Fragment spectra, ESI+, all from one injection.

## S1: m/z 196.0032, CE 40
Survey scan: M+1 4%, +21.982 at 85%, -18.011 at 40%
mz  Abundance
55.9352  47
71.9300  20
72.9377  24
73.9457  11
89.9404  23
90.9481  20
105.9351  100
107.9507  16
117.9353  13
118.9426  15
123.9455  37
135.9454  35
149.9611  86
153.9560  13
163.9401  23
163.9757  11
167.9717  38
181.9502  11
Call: Reads as inorganic or metal-containing ion. RT 1.0 min.

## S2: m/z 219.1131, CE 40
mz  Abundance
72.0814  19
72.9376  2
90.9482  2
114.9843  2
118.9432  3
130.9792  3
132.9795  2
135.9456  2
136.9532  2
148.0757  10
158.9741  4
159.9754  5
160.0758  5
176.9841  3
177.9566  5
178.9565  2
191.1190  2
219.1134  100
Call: [M+H]+ of C12H14N2O2; probably N-Formylcytisine, O=CN1CC2CC(C1)c1cccc(=O)n1C2 or a near isomer. The spectrum may be mixed. RT 1.0 min.
Candidates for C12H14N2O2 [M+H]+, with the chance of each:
N-Formylcytisine, O=CN1CC2CC(C1)c1cccc(=O)n1C2 48%
none of these 52%
Assigned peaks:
72.0814 = C4H10N+
148.0757 = C9H10NO+
160.0758 = C10H10NO+
191.1190 = C11H15N2O+
219.1134 = C12H15N2O2+ (precursor)

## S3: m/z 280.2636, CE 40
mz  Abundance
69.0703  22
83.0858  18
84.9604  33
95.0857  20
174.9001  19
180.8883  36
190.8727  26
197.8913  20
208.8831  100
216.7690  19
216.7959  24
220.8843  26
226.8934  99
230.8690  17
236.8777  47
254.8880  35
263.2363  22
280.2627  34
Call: Ion formula C18H34NO+; adduct and structure open. This ion alone may not settle the call. Much of the strong signal is not assigned to this ion. The spectrum may be mixed. RT 1.0 min.

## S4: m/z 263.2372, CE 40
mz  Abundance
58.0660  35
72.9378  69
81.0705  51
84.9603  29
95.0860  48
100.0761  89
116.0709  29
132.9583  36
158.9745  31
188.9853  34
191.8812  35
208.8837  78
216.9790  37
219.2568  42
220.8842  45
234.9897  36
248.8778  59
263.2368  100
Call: Ion formula C18H31O+; adduct and structure open. This scan alone may not settle the call. Much of the strong signal is not assigned to this ion. The spectrum may be mixed. RT 1.0 min.

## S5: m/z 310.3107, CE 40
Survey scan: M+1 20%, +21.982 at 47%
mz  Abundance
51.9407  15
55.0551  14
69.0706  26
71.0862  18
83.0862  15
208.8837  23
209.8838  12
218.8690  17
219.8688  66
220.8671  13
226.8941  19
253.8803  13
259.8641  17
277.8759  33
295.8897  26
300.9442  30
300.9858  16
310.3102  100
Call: Ion formula probably C20H40NO+. Possibly formed in the source. Much of the strong signal is not assigned to this ion. RT 1.0 min.

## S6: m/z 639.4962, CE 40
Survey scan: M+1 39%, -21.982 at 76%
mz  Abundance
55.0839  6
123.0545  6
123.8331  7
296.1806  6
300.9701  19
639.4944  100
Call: Ion formula probably C39H68NaO5+. This ion alone may not settle the call. RT 1.0 min.

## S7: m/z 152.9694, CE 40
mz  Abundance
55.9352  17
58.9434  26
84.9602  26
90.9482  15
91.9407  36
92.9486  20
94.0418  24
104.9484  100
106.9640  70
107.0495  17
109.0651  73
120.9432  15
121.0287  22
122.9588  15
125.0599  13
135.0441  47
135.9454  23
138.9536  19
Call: Reads as inorganic or metal-containing ion. The spectrum may be mixed. RT 1.0 min.

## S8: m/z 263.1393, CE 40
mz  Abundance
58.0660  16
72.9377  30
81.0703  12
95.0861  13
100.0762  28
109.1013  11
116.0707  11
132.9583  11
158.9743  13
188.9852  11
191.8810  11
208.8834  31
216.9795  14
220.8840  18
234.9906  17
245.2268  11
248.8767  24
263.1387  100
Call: Fragments with one fitting formula: 116.0707 C5H10NO2+, 109.1013 C8H13+, 100.0762 C5H10NO+, 95.0861 C7H11+, 81.0703 C6H9+, 58.0660 C3H8N+. No confident formula. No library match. The spectrum may be mixed. RT 1.0 min.

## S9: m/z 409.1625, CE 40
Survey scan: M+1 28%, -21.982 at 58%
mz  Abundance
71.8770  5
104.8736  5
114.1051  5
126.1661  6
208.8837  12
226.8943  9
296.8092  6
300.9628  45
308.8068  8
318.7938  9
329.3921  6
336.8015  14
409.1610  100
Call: Ion formula probably C22H26NaO6+. This scan alone may not settle the call. RT 1.0 min.

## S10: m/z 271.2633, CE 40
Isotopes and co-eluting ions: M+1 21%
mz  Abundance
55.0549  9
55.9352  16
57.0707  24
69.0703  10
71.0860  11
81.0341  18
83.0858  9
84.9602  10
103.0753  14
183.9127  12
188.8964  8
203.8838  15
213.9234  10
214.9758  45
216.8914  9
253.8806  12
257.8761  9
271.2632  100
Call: Ion C17H35O2+, likely [M+H]+ of C17H34O2; structure open. RT 1.0 min.

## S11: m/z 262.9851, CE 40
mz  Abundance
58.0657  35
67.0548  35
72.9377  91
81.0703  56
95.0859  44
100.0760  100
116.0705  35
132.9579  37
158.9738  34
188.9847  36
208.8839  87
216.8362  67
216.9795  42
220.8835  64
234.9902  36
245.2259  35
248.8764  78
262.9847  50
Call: Neutral losses: CO to 234.9902, CH2O2 to 216.9795, C2H2O3 to 188.9847. Fragments with one fitting formula: 58.0657 C3H8N+. No confident formula. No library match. The spectrum may be mixed. RT 1.0 min.

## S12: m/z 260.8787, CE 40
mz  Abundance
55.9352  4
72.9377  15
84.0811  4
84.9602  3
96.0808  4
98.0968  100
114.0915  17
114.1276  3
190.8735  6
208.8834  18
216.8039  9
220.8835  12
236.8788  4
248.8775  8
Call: No confident formula. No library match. The spectrum may be mixed. RT 1.0 min.

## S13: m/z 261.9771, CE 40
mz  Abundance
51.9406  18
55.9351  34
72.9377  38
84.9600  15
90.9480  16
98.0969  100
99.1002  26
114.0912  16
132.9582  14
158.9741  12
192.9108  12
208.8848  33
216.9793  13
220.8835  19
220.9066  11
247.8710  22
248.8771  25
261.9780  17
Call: Reads as inorganic or metal-containing ion. The spectrum may be mixed. RT 1.0 min.

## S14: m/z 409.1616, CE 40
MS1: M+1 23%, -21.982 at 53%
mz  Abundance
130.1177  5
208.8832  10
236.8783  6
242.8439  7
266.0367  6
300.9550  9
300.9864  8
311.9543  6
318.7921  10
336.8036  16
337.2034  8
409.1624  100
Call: Ion formula probably C22H26NaO6+. This scan alone may not settle the call. RT 1.0 min.

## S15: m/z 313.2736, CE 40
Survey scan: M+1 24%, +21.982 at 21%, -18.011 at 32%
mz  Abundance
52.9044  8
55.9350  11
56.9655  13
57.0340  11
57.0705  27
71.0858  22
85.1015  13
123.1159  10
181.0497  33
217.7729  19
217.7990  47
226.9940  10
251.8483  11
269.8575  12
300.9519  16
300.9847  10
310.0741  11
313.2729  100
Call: Ion formula C19H37O3+; adduct and structure open. This scan alone may not settle the call. RT 1.0 min.

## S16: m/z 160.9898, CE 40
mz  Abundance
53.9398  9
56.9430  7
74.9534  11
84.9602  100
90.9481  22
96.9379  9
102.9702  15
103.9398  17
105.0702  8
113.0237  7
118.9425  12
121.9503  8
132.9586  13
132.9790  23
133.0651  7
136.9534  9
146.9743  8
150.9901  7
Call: Reads as inorganic or metal-containing ion. The spectrum may be mixed. RT 1.0 min.

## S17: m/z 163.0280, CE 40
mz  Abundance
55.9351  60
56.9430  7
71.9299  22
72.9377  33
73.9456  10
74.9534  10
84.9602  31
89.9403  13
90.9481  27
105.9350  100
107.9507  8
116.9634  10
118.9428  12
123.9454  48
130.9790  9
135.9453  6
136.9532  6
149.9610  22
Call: Reads as inorganic or metal-containing ion. The spectrum may be mixed. RT 1.0 min.

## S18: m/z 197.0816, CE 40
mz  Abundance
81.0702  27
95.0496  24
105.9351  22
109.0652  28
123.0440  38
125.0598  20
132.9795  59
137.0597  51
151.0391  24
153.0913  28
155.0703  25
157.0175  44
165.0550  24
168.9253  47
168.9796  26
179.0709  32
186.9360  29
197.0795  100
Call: Neutral losses: H2O to 179.0709, C2H2O to 155.0703, CO2 to 153.0913, C2H4O2 to 137.0597. Fragments with one fitting formula: 125.0598 C7H9O2+, 109.0652 C7H9O+, 95.0496 C6H7O+, 81.0702 C6H9+. No confident formula. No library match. The spectrum may be mixed. RT 1.0 min.

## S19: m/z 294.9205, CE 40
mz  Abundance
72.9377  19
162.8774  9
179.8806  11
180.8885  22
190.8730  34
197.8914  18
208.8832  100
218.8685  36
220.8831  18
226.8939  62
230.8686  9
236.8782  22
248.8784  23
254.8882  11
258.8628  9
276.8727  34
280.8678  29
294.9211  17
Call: Reads as inorganic or metal-containing ion. The spectrum may be mixed. RT 1.0 min.

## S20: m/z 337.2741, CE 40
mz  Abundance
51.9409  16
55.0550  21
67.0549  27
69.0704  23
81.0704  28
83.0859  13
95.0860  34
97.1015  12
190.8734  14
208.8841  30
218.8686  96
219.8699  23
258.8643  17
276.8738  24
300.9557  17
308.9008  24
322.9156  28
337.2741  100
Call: Ion formula probably C21H37O3+. The spectrum may be mixed. RT 1.0 min.

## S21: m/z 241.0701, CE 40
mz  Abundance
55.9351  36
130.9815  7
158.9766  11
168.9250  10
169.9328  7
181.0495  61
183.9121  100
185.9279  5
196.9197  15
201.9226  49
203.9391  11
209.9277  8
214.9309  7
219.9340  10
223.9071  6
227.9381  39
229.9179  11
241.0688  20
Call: Reads as inorganic or metal-containing ion. The spectrum may be mixed. RT 1.0 min.

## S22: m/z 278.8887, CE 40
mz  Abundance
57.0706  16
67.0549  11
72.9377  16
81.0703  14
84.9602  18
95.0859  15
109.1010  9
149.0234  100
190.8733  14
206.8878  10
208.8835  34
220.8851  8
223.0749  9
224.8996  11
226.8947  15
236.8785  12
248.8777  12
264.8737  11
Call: Reads as inorganic or metal-containing ion. The spectrum may be mixed. RT 1.0 min.

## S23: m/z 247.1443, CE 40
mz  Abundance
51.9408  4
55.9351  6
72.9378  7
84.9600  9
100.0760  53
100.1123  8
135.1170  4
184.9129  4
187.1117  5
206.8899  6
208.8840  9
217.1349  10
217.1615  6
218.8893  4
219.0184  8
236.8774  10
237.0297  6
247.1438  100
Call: Ion formula probably C14H19N2O2+. The call may need more than this one scan. The spectrum may be mixed. RT 1.0 min.
Assigned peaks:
100.0760 = C5H10NO+
100.1123 = C6H14N+
135.1170 = C10H15+
187.1117 = C13H15O+
217.1349 = C13H17N2O+
247.1438 = C14H19N2O2+ (precursor)

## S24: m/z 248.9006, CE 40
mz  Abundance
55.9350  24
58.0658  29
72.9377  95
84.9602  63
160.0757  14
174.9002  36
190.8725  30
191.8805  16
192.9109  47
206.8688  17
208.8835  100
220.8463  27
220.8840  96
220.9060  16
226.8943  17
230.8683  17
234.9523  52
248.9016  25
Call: Reads as inorganic or metal-containing ion. The spectrum may be mixed. RT 1.0 min.

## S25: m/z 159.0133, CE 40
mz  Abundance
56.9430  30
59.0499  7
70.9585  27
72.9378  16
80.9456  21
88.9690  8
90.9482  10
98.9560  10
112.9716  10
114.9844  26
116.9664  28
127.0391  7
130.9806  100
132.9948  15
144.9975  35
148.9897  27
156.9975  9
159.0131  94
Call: Reads as inorganic or metal-containing ion. The spectrum may be mixed. RT 1.0 min.

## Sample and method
Species: Triticum aestivum
Instrument: Thermo Q Exactive HF-X Orbitrap
Sample: material: grain; method: positive polarity, C18; strain: Zhengmai 7698; extract: 80% methanol; chromatography: Reversed phase; Thermo Hypersil GOLD C18 (100 x 2.1mm, 1.9um); sample source: wheat grains
Title: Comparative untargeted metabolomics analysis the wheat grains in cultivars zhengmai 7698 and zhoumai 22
